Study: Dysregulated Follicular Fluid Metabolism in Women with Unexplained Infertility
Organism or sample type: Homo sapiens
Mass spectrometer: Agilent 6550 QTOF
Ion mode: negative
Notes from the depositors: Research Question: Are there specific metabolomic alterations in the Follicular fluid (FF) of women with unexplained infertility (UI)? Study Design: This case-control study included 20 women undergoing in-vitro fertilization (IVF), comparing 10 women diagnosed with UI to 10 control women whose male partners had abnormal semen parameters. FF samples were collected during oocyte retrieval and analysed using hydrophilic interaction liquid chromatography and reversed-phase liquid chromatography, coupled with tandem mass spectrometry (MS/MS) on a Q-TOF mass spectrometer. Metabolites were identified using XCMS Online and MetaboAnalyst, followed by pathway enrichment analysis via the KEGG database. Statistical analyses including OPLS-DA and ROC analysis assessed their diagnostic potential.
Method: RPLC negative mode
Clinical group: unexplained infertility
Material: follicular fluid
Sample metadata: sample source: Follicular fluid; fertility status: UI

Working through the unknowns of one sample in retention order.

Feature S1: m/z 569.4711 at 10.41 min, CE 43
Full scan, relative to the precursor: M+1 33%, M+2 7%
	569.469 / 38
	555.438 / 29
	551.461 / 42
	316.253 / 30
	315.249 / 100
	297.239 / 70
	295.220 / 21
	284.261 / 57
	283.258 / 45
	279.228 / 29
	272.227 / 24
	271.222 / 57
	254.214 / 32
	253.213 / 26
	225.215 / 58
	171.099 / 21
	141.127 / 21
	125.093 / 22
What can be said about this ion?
Losses from the precursor: H2O to 551.461.

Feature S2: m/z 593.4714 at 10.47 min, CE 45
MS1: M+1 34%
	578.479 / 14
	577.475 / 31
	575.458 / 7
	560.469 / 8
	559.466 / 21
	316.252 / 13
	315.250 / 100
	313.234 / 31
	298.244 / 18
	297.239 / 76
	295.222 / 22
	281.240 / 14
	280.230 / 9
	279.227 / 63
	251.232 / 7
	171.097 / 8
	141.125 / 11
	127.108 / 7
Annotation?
Tentative composition C36H65O6-. This ion alone may not settle the call. Much of the strong signal is not assigned to this ion.

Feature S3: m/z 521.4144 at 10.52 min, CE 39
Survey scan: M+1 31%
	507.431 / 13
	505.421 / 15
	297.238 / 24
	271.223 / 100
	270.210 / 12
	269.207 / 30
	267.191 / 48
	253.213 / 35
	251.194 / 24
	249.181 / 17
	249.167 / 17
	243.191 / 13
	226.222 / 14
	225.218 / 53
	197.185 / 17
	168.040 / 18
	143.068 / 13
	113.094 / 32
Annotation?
Tentative composition C32H57O5-. This scan alone may not settle the call. Much of the strong signal is not assigned to this ion.

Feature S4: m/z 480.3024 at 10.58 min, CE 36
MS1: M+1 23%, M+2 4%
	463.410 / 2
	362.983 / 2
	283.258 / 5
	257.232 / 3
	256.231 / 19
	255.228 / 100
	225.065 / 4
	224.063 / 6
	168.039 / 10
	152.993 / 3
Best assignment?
Tentative composition C23H47NO7P-. Much of the strong signal is not assigned to this ion.

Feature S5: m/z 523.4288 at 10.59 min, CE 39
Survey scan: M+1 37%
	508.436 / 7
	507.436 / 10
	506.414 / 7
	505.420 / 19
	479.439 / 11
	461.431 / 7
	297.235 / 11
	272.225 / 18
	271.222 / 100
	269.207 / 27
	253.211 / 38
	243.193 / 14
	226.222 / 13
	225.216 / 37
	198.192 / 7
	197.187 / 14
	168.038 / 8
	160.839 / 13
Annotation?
Losses from the precursor: H2O to 505.420, CO2 to 479.439.

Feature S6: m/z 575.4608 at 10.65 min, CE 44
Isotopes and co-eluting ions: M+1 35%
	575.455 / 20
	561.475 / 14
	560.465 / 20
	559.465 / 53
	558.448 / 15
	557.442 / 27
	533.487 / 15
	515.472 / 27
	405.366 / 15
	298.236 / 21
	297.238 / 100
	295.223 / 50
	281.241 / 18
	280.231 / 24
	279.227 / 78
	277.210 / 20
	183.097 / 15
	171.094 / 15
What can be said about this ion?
The ion is C36H63O5-. This scan alone may not settle the call. Much of the strong signal is not assigned to this ion.

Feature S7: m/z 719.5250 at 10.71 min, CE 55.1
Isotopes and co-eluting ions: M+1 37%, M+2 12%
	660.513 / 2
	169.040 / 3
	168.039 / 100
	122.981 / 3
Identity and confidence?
Tentative composition C38H76N2O8P-. This ion alone may not settle the call.

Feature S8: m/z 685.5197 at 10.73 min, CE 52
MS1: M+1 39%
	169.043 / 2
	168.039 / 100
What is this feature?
Tentative composition C38H74N2O6P-. This scan alone may not settle the call.

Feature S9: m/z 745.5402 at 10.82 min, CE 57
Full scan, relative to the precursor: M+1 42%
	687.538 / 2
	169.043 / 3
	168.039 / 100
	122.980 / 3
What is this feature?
Tentative composition C40H78N2O8P-. This ion alone may not settle the call.

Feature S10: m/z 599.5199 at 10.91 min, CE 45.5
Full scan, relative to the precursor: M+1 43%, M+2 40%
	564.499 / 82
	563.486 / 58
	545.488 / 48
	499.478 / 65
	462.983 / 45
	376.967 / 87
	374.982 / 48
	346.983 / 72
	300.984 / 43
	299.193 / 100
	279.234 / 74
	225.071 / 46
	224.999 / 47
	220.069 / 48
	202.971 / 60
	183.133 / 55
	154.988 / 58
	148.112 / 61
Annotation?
Losses from the precursor: 3 H2O to 545.488.

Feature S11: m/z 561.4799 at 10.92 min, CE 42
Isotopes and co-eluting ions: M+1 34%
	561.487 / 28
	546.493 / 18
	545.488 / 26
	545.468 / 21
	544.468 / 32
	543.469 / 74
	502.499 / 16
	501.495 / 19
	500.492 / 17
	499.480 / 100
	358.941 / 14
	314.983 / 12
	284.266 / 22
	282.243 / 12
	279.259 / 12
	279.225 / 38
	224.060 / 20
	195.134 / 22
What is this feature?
Losses from the precursor: H2O to 543.469.

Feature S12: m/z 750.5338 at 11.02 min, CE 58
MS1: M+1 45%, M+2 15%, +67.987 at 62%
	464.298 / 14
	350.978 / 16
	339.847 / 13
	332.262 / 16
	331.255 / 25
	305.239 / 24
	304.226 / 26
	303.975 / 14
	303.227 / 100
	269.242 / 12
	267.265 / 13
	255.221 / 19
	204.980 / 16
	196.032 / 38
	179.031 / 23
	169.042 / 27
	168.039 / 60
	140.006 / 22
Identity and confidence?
Tentative composition C43H77NO7P-. This scan alone may not settle the call.

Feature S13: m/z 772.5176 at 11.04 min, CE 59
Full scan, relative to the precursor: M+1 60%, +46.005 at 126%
	329.239 / 4
	286.220 / 4
	280.231 / 4
	279.223 / 6
	267.257 / 5
	265.250 / 4 = C16H34NaO-
	255.227 / 3
	253.210 / 7
	227.196 / 12
	225.181 / 3
	196.033 / 7
	180.036 / 3
	170.044 / 4
	169.043 / 7
	168.039 / 100
	149.131 / 4
	140.008 / 8
	115.049 / 4
Annotation?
Tentatively the lipid PE O-38:5 (C43H78NO7P, [M+Na-2H]-). This ion alone may not settle the call. Confidence 0.55.

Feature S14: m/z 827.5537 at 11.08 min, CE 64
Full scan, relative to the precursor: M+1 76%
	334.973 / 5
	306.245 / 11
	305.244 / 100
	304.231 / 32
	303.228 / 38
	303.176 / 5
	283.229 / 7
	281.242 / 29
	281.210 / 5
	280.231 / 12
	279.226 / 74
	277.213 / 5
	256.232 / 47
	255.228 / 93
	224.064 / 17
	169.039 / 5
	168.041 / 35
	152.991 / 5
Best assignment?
The ion is C45H81NO10P-. What was isolated is the M+1 isotope of that ion.

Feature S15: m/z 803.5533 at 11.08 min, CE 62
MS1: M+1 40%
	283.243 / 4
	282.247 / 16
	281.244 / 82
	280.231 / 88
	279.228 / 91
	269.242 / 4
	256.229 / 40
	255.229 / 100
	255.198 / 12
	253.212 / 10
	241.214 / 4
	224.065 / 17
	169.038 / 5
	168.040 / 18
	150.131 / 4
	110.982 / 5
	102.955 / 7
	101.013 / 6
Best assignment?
Tentative composition C43H81NO10P-. What was isolated is the M+1 isotope of that ion.
